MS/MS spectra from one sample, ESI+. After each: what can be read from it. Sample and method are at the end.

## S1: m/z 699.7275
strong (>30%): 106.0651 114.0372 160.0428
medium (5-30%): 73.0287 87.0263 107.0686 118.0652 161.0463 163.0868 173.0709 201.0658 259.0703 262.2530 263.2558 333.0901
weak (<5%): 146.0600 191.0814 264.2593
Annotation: Fragments with one fitting formula: 118.0652 C8H8N+, 106.0651 C7H8N+, 73.0287 C3H5O2+. Retention 13.6 min.

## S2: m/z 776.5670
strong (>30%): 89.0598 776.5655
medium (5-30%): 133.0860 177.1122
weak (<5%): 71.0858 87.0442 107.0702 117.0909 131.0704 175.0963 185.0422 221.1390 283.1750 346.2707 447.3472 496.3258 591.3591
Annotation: Fragments with one fitting formula: 133.0860 C6H13O3+, 89.0598 C4H9O2+, 87.0442 C4H7O2+. Possible markers: 133.0860 (polyethylene glycol unit), 89.0598 (polyethylene glycol unit). Retention 12.5 min.

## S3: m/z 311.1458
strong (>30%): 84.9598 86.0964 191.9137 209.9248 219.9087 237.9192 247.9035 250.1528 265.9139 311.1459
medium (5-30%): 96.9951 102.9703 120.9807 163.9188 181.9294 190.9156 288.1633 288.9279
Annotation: Fragments with one fitting formula: 86.0964 C5H12N+. Possible markers: 86.0964 (leucine or isoleucine immonium). Retention 15.5 min.

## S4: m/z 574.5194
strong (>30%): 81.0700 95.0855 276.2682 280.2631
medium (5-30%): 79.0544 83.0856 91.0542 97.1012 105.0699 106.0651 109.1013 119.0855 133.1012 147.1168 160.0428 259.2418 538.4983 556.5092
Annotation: Likely the lipid Cer 37:4;O2 (C37H67NO3, [M+H]+). Retention 12.7 min.
Annotated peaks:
  79.0544 = C6H7+
  81.0700 = C6H9+
  83.0856 = C6H11+
  91.0542 = C7H7+
  95.0855 = C7H11+
  97.1012 = C7H13+
  105.0699 = C8H9+
  106.0651 = C7H8N+
  109.1013 = C8H13+
  119.0855 = C9H11+
  133.1012 = C10H13+
  147.1168 = C11H15+
  259.2418 = C19H31+
  276.2682 = C19H34N+
  280.2631 = C18H34NO+
  538.4983 = C37H64NO+ (loss of 2 H2O)
  556.5092 = C37H66NO2+ (loss of H2O)

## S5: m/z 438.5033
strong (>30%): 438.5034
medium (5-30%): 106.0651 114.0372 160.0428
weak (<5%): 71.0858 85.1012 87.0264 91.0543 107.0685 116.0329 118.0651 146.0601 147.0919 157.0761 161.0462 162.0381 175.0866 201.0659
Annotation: Fragments with one fitting formula: 157.0761 C10H9N2+, 147.0919 C9H11N2+, 118.0651 C8H8N+, 106.0651 C7H8N+, 91.0543 C7H7+, 85.1012 C6H13+, 71.0858 C5H11+. Retention 13.1 min.

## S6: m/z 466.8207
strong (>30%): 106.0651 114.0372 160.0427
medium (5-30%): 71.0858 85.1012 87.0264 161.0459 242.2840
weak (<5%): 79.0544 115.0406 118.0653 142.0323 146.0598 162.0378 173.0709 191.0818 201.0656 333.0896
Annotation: Fragments with one fitting formula: 106.0651 C7H8N+, 85.1012 C6H13+, 71.0858 C5H11+. Retention 13.5 min.

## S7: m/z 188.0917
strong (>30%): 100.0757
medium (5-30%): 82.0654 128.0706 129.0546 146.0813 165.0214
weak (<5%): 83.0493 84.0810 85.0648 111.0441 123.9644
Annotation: Likely formula C8H13NO4 ([M+H]+, ion C8H14NO4+). Likely class: Carboxylic acids and derivatives. Retention 14.2 min.
Annotated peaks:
  82.0654 = C5H8N+
  100.0757 = C5H10NO+ (loss of C3H4O3)
  128.0706 = C6H10NO2+ (loss of C2H4O2)
  129.0546 = C6H9O3+ (loss of C2H5NO)
  146.0813 = C6H12NO3+ (loss of C2H2O)
Possible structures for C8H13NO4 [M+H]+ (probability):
  6-acetamido-2-oxohexanoic acid, CC(=O)NCCCCC(=O)C(=O)O, p=0.14
  2-acetamido-6-oxohexanoic acid, CC(=O)NC(CCCC=O)C(=O)O, p=0.05
  not listed, p=0.81

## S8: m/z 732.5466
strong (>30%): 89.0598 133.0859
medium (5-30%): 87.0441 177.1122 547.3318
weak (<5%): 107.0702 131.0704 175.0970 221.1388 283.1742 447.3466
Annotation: [M+NH4]+ of C36H74O13; a weak lead is CCCCCCCCCCCCOCCOCCOCCOCCOCCOCCOCCOCCOCCOCCOCCOCCO or something close to it. Likely class: Organooxygen compounds. Retention 12.6 min.
Annotated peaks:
  87.0441 = C4H7O2+
  89.0598 = C4H9O2+
  107.0702 = C4H11O3+
  133.0859 = C6H13O3+
  177.1122 = C8H17O4+
  547.3318 = C24H51O13+
Possible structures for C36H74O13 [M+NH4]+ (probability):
  CCCCCCCCCCCCOCCOCCOCCOCCOCCOCCOCCOCCOCCOCCOCCOCCO, p=0.32
  not listed, p=0.68

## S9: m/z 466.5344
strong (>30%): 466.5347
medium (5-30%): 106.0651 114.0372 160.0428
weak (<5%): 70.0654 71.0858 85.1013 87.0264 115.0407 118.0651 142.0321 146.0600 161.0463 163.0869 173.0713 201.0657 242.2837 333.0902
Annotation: Ion formula probably C32H68N+. This scan alone may not settle the call. Retention 13.5 min.

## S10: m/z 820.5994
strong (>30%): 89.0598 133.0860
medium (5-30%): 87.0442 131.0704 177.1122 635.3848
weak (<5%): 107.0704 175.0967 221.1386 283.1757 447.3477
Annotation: Fragments with one fitting formula: 133.0860 C6H13O3+, 131.0704 C6H11O3+, 89.0598 C4H9O2+, 87.0442 C4H7O2+. Possible markers: 133.0860 (polyethylene glycol unit), 89.0598 (polyethylene glycol unit). Retention 12.5 min.

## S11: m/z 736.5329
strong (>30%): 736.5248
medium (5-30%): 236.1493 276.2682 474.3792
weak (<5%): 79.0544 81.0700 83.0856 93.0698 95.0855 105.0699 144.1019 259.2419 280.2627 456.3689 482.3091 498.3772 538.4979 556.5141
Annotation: Fragments with one fitting formula: 144.1019 C7H14NO2+, 105.0699 C8H9+, 95.0855 C7H11+, 93.0698 C7H9+, 83.0856 C6H11+, 81.0700 C6H9+, 79.0544 C6H7+. Candidate ion formulas, none certain: C40H75NNaO9+ (96% of fragment height). Retention 13.6 min.

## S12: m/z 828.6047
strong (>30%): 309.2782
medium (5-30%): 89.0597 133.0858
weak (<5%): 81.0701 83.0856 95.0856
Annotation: [M+NH4]+ of C42H82O14; a weak lead is CCCCCCCCC=CCCCCCCCC(=O)OCCOCCOCCOCCOCCOCCOCCOCCOCCOCCOCCOCCO or something close to it. Retention 14.5 min.
Annotated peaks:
  81.0701 = C6H9+
  89.0597 = C4H9O2+
  95.0856 = C7H11+
  133.0858 = C6H13O3+
  309.2782 = C20H37O2+
Possible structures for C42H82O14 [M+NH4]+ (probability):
  CCCCCCCCC=CCCCCCCCC(=O)OCCOCCOCCOCCOCCOCCOCCOCCOCCOCCOCCOCCO, p=0.67
  not listed, p=0.33

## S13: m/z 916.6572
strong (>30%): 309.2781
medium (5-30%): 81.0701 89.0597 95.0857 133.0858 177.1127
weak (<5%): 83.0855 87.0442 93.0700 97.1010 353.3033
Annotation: [M+NH4]+ of C46H90O16; probably CCCCCCCCC=CCCCCCCCC(=O)OCCOCCOCCOCCOCCOCCOCCOCCOCCOCCOCCOCCOCCOCCO or a near isomer. Retention 14.4 min.
Annotated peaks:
  81.0701 = C6H9+
  89.0597 = C4H9O2+
  95.0857 = C7H11+
  133.0858 = C6H13O3+
  177.1127 = C8H17O4+
  309.2781 = C20H37O2+
Possible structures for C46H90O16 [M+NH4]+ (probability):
  CCCCCCCCC=CCCCCCCCC(=O)OCCOCCOCCOCCOCCOCCOCCOCCOCCOCCOCCOCCOCCOCCO, p=0.74
  not listed, p=0.26

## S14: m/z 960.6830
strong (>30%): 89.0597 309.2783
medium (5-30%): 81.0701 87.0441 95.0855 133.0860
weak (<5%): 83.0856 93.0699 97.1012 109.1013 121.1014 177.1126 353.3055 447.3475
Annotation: Fragments with one fitting formula: 133.0860 C6H13O3+, 95.0855 C7H11+, 89.0597 C4H9O2+, 87.0441 C4H7O2+, 81.0701 C6H9+. Possible markers: 133.0860 (polyethylene glycol unit), 89.0597 (polyethylene glycol unit). Retention 14.4 min.

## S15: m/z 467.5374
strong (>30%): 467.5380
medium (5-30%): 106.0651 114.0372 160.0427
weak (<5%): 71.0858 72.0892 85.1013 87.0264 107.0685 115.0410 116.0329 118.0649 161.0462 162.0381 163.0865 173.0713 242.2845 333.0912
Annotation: Fragments with one fitting formula: 106.0651 C7H8N+, 85.1013 C6H13+, 71.0858 C5H11+. Retention 13.5 min.

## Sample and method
Sample origin: Ampelomyces
Mass spectrometer: Q Exactive
Study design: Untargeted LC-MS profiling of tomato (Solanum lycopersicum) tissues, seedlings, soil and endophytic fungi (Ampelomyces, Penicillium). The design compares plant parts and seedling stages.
Sample: material: fungal Filtrate; method: Scherzo column, positive ESI, Q Exactive; extract: methanol-water (1:1); time: 1 month
Data set: Tomato Endophyte Positive Mode
Tags: Tomato, Endophyte
MassIVE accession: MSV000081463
